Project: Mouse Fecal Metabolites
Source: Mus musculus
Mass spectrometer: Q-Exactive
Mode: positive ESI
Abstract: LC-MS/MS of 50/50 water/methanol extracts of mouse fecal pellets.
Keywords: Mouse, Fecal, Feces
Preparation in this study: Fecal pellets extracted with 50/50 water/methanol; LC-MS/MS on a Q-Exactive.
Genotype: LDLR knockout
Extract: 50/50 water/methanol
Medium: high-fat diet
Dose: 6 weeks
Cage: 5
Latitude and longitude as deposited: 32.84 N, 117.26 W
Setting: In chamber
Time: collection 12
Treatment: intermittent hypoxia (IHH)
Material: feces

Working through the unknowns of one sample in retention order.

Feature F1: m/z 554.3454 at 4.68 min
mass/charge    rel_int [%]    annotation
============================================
59.074         3
60.082         2
86.096         12             C5H12N+
95.086         2
104.107        34             C5H14NO+
125.000        4              C2H6O4P+
166.087        3
184.073        100            C5H15NO4P+
185.077        6
520.349        2
Annotation: A weak lead: PC 18:0;O, C26H52NO9P, [M+H]+.

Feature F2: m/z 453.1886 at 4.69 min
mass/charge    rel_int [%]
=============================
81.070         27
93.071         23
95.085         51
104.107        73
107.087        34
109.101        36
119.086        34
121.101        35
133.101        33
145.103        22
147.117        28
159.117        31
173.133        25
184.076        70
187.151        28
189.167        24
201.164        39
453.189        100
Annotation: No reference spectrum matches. No formula scored well. Fragments with one fitting formula: 173.133 C13H17+, 159.117 C12H15+, 147.117 C11H15+, 133.101 C10H13+, 121.101 C9H13+, 119.086 C9H11+, 109.101 C8H13+, 107.087 C8H11+, 104.107 C5H14NO+, 95.085 C7H11+, 93.071 C7H9+, 81.070 C6H9+. Often a marker: 104.107 (choline); isomers are possible.

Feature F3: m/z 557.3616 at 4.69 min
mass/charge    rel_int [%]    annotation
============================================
81.070         11             C6H9+
95.086         14             C7H11+
107.085        10             C8H11+
126.022        12             C2H8NO3S+
135.117        12             C10H15+
147.117        15             C11H15+
149.133        14             C11H17+
159.117        11             C12H15+
161.133        16             C12H17+
175.148        12             C13H19+
201.164        28             C15H21+
215.183        11             C13H27S+
351.305        11             C26H39+
379.300        30
380.303        11
504.314        100            C29H46NO4S+ (2 H2O + NH3 lost)
505.318        42
506.323        14
Annotation: Ion C29H53N2O6S+, likely [M+NH4]+ of C29H49NO6S; structure open. Likely class: Steroids and steroid derivatives.

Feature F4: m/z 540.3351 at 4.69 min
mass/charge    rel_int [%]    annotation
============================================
81.070         23             C6H9+
95.085         26             C7H11+
107.085        21             C8H11+
109.101        24             C8H13+
121.103        21
126.022        22             C2H8NO3S+
147.117        20             C11H15+
149.133        21             C11H17+
159.117        24             C12H15+
161.133        31             C12H17+
175.148        21             C13H19+
201.164        44             C15H21+
215.179        19             C16H23+
351.305        20             C26H39+
379.299        55             C27H39O+
380.303        19
504.314        100            C29H46NO4S+ (2 H2O lost)
505.317        39
Annotation: Ion formula C29H50NO6S+; adduct and structure open. Likely class: Steroids and steroid derivatives. A better scan would help confirm this.

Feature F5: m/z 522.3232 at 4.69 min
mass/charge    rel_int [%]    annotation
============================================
81.070         51             C6H9+
95.085         64             C7H11+
104.107        38             C5H14NO+
107.085        41             C8H11+
109.101        43             C8H13+
121.101        42             C9H13+
126.022        59             C2H8NO3S+
135.117        50             C10H15+
147.117        58             C11H15+
149.132        42             C11H17+
159.117        49             C12H15+
161.132        62             C12H17+
175.148        51             C13H19+
201.164        87             C15H21+
215.179        37             C16H23+
379.299        84             C27H39O+
504.314        100            C29H46NO4S+ (H2O lost)
505.317        40
Annotation: Ion formula probably C29H48NO5S+.

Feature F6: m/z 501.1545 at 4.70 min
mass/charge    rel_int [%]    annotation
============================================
95.086         12             C7H11+
107.049        100            C7H7O+
107.086        8              C8H11+
109.101        10             C8H13+
121.103        9
126.024        11
133.103        9
151.039        10             C8H7O3+
159.117        10             C12H15+
195.029        35             C9H7O5+
271.060        11             C15H11O5+
289.070        9              C15H13O6+
301.075        9
313.070        24             C17H13O6+
395.113        19             C22H19O7+
407.112        25             C23H19O7+ (C6H6O lost)
408.115        8
466.299        12
Annotation: Ion C29H25O8+, likely [M+H]+ of C29H24O8; structure open.
Candidates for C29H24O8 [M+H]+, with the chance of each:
- gericudranin D, O=C1c2c(O)c(Cc3ccc(O)cc3)c(O)c(Cc3ccc(O)cc3)c2OC(c2ccc(O)cc2)C1O: 0.32
- something else: 0.68

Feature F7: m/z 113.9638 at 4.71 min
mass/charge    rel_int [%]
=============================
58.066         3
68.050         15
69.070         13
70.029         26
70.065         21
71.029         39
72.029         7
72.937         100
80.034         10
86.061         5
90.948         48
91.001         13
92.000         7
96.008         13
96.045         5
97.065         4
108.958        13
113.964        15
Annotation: Likely iron adduct ion: FeC2H4NO+.

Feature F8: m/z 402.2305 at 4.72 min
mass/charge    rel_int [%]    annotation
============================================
67.055         19             C5H7+
79.054         10             C6H7+
81.070         24             C6H9+
93.070         17             C7H9+
95.085         22             C7H11+
107.086        14             C8H11+
109.101        12             C8H13+
121.101        31             C9H13+
126.022        68             C2H8NO3S+
133.101        10             C10H13+
135.117        24             C10H15+
147.117        8              C11H15+
149.132        11             C11H17+
249.221        9              C17H29O+
259.205        8              C18H27O+
277.215        100            C18H29O2+
278.219        23
402.231        16             C20H36NO5S+ (precursor)
Annotation: A weak lead: FA 18:3;O amide of taurine, C20H35NO5S, [M+H]+.

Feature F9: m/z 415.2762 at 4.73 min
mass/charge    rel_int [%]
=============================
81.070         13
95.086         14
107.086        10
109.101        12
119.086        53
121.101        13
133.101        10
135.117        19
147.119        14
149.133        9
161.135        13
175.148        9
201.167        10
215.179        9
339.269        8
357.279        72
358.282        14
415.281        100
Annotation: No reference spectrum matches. No formula scored well. Fragments with one fitting formula: 149.133 C11H17+, 135.117 C10H15+, 133.101 C10H13+, 121.101 C9H13+, 119.086 C9H11+, 109.101 C8H13+, 107.086 C8H11+, 95.086 C7H11+, 81.070 C6H9+.

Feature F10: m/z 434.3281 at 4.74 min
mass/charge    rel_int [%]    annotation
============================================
60.045         71
81.070         18             C6H9+
93.071         12             C7H9+
95.087         21             C7H11+
109.102        16             C8H13+
119.087        13
121.103        19
126.024        13
133.103        12
135.117        20             C10H15+
137.046        21
147.119        12
161.135        15
175.150        15
215.183        14
339.273        11
357.278        100            C24H37O2+ (C2H7NO2 lost)
358.282        34
Annotation: Ion formula C26H44NO4+; adduct and structure open. A better scan would help confirm this.

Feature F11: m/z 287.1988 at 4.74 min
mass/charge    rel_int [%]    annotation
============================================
67.055         41             C5H7+
69.070         34             C5H9+
81.070         76             C6H9+
83.086         29             C6H11+
93.070         25             C7H9+
95.085         96             C7H11+
97.101         18             C7H13+
107.086        31             C8H11+
109.101        64             C8H13+
119.086        32             C9H11+
121.101        21             C9H13+
123.117        25             C9H15+
133.101        43             C10H13+
147.117        25             C11H15+
165.164        100            C12H21+
189.164        88             C14H21+ (C5H6O2 lost)
190.167        19
207.174        35             C14H23O+ (C5H4O lost)
Annotation: Ion formula probably C19H27O2+. A better scan would help confirm this.

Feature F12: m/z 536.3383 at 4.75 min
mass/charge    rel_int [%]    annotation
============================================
60.081         6              C3H10N+
81.070         3
86.096         20             C5H12N+
95.085         3
104.107        99             C5H14NO+
105.110        5
107.085        2
109.101        3
121.101        2
125.000        7              C2H6O4P+
184.074        100            C5H15NO4P+
185.077        5
377.283        2
502.299        5
518.324        3
536.335        14             C26H51NO8P+ (precursor)
Annotation: A weak lead: LPC 18:2;O, C26H50NO8P, [M+H]+.

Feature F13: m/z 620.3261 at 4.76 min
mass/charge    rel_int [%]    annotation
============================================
85.065         3
107.086        3
126.022        100            C2H8NO3S+
145.102        3
147.117        5              C11H15+
159.117        6              C12H15+
161.132        7              C12H17+
173.133        3
199.148        3
208.064        4              C7H14NO4S+
213.164        3
319.241        6              C24H31+
337.252        13             C24H33O+
338.255        4
355.263        7              C24H35O2+
462.267        13             C26H40NO4S+
463.270        4
480.278        9
Annotation: Ion C33H50NO8S+, likely [M+H]+ of C33H49NO8S; structure open. Likely class: Steroids and steroid derivatives.

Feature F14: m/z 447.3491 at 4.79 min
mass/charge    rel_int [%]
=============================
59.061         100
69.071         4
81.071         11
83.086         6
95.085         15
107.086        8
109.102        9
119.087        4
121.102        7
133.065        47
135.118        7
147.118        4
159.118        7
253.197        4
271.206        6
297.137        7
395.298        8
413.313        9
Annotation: Ion formula probably C28H47O4+. A better scan would help confirm this. Some main peaks are unassigned, so the spectrum may be mixed.

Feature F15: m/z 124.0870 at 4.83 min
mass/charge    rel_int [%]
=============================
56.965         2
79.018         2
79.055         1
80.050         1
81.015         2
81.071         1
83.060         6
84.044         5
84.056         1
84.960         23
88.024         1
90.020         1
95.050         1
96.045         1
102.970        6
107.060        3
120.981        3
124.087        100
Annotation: Ion formula probably C6H10N3+. This spectrum alone may not be enough to confirm it.

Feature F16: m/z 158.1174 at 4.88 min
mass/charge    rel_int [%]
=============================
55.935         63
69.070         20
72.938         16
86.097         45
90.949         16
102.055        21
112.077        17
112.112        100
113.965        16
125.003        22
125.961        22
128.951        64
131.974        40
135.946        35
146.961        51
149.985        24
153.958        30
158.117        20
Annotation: Ion C8H16NO2+, likely [M+H]+ of C8H15NO2; structure open. Some main peaks are unassigned, so the spectrum may be mixed.

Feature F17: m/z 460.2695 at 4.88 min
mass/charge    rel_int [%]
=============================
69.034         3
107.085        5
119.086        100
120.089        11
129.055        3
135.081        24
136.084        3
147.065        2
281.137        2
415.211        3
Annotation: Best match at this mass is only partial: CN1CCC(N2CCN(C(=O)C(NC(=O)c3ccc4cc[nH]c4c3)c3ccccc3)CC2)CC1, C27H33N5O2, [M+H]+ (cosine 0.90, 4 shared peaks). No formula scored well. Fragments with one fitting formula: 119.086 C9H11+.

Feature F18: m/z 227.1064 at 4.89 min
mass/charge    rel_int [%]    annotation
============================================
91.054         19             C7H7+
97.028         5              C5H5O2+
103.054        4              C8H7+
105.070        4              C8H9+
117.070        35             C9H9+
118.073        4
121.065        16             C8H9O+
123.044        6              C7H7O2+
129.070        6              C10H9+ (C5H6O2 lost)
131.086        6              C10H11+ (C5H4O2 lost)
135.044        7              C8H7O2+ (C7H8 lost)
143.086        8              C11H11+ (C4H4O2 lost)
149.060        28             C9H9O2+ (C6H6 lost)
167.085        9              C13H11+ (C2H4O2 lost)
194.073        4              C14H10O+•
195.080        5              C14H11O+ (CH4O lost)
212.083        6              C14H12O2+•
227.107        100            C15H15O2+ (precursor)
Annotation: [M+H]+ of C15H14O2; best candidate, uncertain: Pinosylvin methyl ether, COc1cc(O)cc(C=Cc2ccccc2)c1.
Candidates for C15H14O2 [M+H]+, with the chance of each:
- Pinosylvin methyl ether, COc1cc(O)cc(C=Cc2ccccc2)c1: 0.65
- C=C1C(OC)=CC(=O)C1C=Cc1ccccc1: 0.04
- 5-methoxy-2-[(E)-2-phenylethenyl]phenol, COc1ccc(C=Cc2ccccc2)c(O)c1: 0.03
- something else: 0.28

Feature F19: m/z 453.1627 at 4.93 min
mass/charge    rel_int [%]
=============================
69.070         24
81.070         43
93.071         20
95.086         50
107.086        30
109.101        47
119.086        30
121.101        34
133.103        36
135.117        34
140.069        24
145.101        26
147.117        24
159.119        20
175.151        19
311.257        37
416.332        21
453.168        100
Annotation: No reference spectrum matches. No formula scored well. Fragments with one fitting formula: 147.117 C11H15+, 145.101 C11H13+, 135.117 C10H15+, 121.101 C9H13+, 119.086 C9H11+, 109.101 C8H13+, 107.086 C8H11+, 95.086 C7H11+, 93.071 C7H9+, 81.070 C6H9+, 69.070 C5H9+.

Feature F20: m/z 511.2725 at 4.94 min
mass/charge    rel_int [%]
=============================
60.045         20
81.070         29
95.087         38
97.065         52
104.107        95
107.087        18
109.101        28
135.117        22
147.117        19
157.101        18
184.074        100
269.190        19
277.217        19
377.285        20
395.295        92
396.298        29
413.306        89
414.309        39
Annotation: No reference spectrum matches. No formula scored well. Fragments with one fitting formula: 157.101 C12H13+, 147.117 C11H15+, 135.117 C10H15+, 109.101 C8H13+, 107.087 C8H11+, 104.107 C5H14NO+, 95.087 C7H11+, 81.070 C6H9+, 60.045 C2H6NO+. Often a marker: 104.107 (choline); isomers are possible.

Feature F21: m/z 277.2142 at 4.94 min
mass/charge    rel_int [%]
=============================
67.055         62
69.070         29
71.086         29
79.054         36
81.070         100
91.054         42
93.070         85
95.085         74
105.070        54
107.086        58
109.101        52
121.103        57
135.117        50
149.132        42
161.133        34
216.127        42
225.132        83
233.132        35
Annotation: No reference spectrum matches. No formula scored well. Fragments with one fitting formula: 149.132 C11H17+, 109.101 C8H13+, 107.086 C8H11+, 105.070 C8H9+, 95.085 C7H11+, 93.070 C7H9+, 91.054 C7H7+, 81.070 C6H9+, 71.086 C5H11+, 69.070 C5H9+, 67.055 C5H7+. Often a marker: 91.054 (benzyl or tropylium); isomers are possible.

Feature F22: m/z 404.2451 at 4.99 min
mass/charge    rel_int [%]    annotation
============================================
67.055         8              C5H7+
69.070         7              C5H9+
81.070         24             C6H9+
83.086         8              C6H11+
93.070         4              C7H9+
95.086         24             C7H11+
97.101         8              C7H13+
107.086        4
109.101        14             C8H13+
121.103        7
123.117        6              C9H15+
126.022        38             C2H8NO3S+
135.117        7              C10H15+
137.133        4              C10H17+
279.231        100            C18H31O2+
280.235        25
311.164        9
404.246        12             C20H38NO5S+ (precursor)
Annotation: Ion formula probably C20H38NO5S+.

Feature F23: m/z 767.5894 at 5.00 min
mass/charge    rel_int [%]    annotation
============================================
81.070         8              C6H9+
95.086         7              C7H11+
109.101        6              C8H13+
121.101        6              C9H13+
135.117        10             C10H15+
147.117        6              C11H15+
149.133        7              C11H17+
161.132        7              C12H17+
175.148        7              C13H19+
195.138        8              C12H19O2+
215.180        11             C16H23+
221.154        7              C14H21O2+
243.211        6              C18H27+
247.169        6              C16H23O2+
321.257        7              C24H33+
339.268        13             C24H35O+
357.279        100            C24H37O2+
358.282        28
Annotation: [M+H]+ of C48H78O7; a weak lead is CC(CCC(=O)OC1CCC2(C)C(CCC3C2CC(O)C2(C)C(C(C)CCC(=O)O)CCC32)C1)C1CCC2C3CCC4CC(O)CCC4(C)C3CC(O)C12C or something close to it.

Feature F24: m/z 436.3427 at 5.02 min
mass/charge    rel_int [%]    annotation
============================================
60.045         40             C2H6NO+
81.070         72             C6H9+
93.071         55             C7H9+
95.086         100            C7H11+
105.071        41
107.087        55             C8H11+
109.102        67             C8H13+
119.087        43
121.103        67
133.103        40
135.119        53
147.119        56
158.095        47
161.134        35
357.285        53
358.282        99
359.293        42             C24H39O2+ (C2H7NO2 lost)
401.348        46
Annotation: Ion formula probably C26H46NO4+.

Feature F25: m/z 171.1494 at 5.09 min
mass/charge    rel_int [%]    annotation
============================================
55.055         9              C4H7+
67.055         4              C5H7+
69.071         3
72.045         57             C3H6NO+ (C6H13N lost)
83.086         18             C6H11+ (C3H8N2O lost)
86.097         2
89.071         92             C3H9N2O+ (C6H10 lost)
90.075         2
97.102         2
107.086        2
109.102        3
131.087        4
143.087        2
148.977        8
149.943        4
150.016        2
171.149        100            C9H19N2O+ (precursor)
Annotation: Ion C9H19N2O+, likely [M+H]+ of C9H18N2O; structure open.
Candidates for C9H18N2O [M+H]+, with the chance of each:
- 3-Cyclohexyl-1,1-dimethylurea, CN(C)C(=O)NC1CCCCC1: 0.16
- something else: 0.84
